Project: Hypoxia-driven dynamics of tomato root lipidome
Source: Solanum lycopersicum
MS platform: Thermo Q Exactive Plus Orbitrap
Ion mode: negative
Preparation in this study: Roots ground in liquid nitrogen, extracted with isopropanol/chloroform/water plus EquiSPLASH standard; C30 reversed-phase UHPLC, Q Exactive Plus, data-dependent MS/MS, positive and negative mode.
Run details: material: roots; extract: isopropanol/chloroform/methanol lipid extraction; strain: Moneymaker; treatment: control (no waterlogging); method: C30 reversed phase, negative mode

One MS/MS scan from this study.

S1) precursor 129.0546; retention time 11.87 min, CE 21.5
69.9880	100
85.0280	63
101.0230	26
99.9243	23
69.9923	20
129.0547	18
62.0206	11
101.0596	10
No confident formula. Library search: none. The spectrum may be mixed.
